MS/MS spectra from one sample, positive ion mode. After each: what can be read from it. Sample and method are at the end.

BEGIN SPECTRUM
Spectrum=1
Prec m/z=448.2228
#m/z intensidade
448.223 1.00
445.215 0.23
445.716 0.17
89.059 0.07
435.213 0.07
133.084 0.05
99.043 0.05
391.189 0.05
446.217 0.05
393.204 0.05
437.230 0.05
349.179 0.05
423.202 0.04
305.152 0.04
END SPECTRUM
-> C24H31N3NaO4+; most likely C24H31N3O4 as [M+Na]+. No structure assigned. Another ion of the same compound would help confirm this. Confidence 0.71. Retention time: 4.3 min.
Peak assignments: 435.213: C23H30N3NaO4+•; 393.204: C23H30NaO4+ (loss of CHN3); 391.189: C23H28NaO4+ (loss of CH3N3)

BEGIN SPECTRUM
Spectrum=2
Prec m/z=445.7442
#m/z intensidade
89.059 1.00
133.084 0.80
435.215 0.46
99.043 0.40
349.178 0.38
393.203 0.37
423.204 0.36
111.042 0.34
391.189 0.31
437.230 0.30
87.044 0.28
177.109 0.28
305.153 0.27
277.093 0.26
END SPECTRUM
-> Small ions: 89.059 C4H9O2+, 87.044 C4H7O2+. Retention time: 4.3 min.

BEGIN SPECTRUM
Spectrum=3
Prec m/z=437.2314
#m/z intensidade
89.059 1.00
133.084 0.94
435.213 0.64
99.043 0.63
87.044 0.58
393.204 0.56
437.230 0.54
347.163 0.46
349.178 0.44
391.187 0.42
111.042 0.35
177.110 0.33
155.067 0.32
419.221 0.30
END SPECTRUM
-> Mass differences fit H2O to 419.221, C2H6O to 391.187. Small ions: 89.059 C4H9O2+, 87.044 C4H7O2+. Retention time: 4.3 min.

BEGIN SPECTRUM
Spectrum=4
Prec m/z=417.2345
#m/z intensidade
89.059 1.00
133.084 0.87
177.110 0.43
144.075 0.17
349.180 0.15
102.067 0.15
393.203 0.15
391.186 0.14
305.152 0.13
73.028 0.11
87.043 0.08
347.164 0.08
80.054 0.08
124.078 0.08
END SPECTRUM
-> Small ions: 89.059 C4H9O2+, 87.043 C4H7O2+, 73.028 C3H5O2+. Retention time: 4.3 min.

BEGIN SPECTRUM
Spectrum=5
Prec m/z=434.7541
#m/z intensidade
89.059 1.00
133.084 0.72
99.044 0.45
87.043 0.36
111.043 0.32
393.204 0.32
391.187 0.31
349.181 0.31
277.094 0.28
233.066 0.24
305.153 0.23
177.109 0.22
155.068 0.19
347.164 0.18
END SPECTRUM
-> Small ions: 89.059 C4H9O2+, 87.043 C4H7O2+. Retention time: 4.3 min.

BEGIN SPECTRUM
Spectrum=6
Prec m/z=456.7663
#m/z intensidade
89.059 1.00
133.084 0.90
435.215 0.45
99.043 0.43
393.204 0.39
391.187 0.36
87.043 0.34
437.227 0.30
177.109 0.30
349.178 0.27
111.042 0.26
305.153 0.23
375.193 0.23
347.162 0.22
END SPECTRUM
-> Small ions: 89.059 C4H9O2+, 87.043 C4H7O2+. Retention time: 4.4 min.

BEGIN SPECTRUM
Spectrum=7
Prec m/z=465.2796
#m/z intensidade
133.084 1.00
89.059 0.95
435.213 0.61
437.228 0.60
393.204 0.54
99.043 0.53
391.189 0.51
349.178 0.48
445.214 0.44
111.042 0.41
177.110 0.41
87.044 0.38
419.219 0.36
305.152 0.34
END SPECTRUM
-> Small ions: 89.059 C4H9O2+, 87.044 C4H7O2+. Retention time: 4.4 min.

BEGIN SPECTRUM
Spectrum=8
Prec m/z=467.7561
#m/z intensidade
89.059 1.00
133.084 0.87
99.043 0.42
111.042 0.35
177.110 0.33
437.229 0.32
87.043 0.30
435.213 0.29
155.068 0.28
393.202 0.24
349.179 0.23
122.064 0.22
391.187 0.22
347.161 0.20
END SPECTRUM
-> Small ions: 89.059 C4H9O2+, 87.043 C4H7O2+. Retention time: 4.4 min.

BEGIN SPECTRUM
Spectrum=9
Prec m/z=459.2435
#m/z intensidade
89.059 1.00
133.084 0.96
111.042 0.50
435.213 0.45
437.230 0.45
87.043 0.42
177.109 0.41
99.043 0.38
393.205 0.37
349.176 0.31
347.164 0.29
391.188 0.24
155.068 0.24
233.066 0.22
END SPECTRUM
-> Small ions: 89.059 C4H9O2+, 87.043 C4H7O2+. Retention time: 4.4 min.

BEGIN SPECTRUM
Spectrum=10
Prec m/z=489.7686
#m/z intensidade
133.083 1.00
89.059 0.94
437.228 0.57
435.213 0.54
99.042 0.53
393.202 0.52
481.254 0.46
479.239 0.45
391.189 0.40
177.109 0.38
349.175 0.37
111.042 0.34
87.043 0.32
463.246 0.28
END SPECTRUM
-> Small ions: 89.059 C4H9O2+, 87.043 C4H7O2+. Retention time: 4.4 min.

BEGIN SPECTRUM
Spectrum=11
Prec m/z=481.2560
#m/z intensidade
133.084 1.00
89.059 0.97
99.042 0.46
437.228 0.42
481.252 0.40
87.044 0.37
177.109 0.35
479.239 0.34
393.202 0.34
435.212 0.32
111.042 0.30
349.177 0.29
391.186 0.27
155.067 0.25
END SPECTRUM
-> Small ions: 89.059 C4H9O2+, 87.044 C4H7O2+. Retention time: 4.4 min.

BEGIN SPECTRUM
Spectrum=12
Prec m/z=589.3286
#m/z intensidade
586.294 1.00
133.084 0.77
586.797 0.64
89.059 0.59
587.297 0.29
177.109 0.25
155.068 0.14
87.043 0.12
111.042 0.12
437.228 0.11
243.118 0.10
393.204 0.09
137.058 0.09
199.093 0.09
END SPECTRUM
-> Small ions: 89.059 C4H9O2+, 87.043 C4H7O2+. Retention time: 4.4 min.

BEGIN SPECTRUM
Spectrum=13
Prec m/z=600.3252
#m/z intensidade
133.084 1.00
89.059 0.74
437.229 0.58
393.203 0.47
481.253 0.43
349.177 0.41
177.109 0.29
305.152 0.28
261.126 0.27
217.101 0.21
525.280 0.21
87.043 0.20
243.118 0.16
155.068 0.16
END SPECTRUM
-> Small ions: 89.059 C4H9O2+, 87.043 C4H7O2+. Retention time: 4.4 min.

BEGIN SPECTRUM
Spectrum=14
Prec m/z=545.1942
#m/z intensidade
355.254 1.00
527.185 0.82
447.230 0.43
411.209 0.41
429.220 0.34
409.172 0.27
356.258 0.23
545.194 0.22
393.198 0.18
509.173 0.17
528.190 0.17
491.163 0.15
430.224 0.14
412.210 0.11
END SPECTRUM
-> Mass differences fit H2O to 527.185, 2 H2O to 509.173, 3 H2O to 491.163. Retention time: 5.1 min.

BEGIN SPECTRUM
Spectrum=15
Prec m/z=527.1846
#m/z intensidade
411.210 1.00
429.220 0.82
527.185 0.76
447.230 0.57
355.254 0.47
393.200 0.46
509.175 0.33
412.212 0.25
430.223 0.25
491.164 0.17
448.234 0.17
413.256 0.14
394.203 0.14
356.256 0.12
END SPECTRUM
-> Mass differences fit H2O to 509.175, 2 H2O to 491.164, SO3 to 447.230. Retention time: 5.1 min.

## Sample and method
Sample origin: Mus musculus
Instrument: maXis
Study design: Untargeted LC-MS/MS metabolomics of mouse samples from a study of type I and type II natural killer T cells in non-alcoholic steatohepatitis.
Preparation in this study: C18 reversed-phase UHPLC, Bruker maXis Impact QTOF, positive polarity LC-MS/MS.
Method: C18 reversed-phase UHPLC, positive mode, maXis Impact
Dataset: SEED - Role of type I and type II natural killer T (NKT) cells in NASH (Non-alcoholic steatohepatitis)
